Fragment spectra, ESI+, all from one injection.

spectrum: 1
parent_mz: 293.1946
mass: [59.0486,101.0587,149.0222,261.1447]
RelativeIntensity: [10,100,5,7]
ann: ["C3H7O+","C5H9O2+",null,null]
Assignment: Best ion formula, uncertain: C14H29O6+. (p = 0.85). Elutes at 12.4 min.

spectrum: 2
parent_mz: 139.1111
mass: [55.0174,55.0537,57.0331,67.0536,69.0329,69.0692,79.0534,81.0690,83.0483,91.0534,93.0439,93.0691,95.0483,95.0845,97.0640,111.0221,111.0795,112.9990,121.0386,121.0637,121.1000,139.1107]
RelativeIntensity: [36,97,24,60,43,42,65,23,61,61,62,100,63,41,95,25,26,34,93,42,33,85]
ann: ["C3H3O+","C4H7+","C3H5O+","C5H7+","C4H5O+","C5H9+","C6H7+","C6H9+","C5H7O+","C7H7+",null,"C7H9+","C6H7O+","C7H11+","C6H9O+",null,"C7H11O+",null,null,null,"C9H13+","precursor"]
Assignment: C9H15O+; most likely C9H14O as [M+H]+. No structure assigned. (p = 0.80). Elutes at 12.5 min.

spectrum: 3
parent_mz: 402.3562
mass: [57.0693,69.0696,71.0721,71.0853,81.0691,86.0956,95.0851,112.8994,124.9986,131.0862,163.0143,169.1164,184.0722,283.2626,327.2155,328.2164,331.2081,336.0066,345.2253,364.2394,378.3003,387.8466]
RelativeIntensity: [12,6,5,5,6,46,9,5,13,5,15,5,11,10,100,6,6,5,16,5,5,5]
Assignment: Fragments with one fitting formula: 95.0851 C7H11+, 86.0956 C5H12N+, 81.0691 C6H9+, 71.0853 C5H11+, 69.0696 C5H9+, 57.0693 C4H9+. Elutes at 12.5 min.

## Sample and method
MS platform: Orbitrap Fusion Lumos
Method: C18 HSS T3, positive mode
Run type: blank
Project: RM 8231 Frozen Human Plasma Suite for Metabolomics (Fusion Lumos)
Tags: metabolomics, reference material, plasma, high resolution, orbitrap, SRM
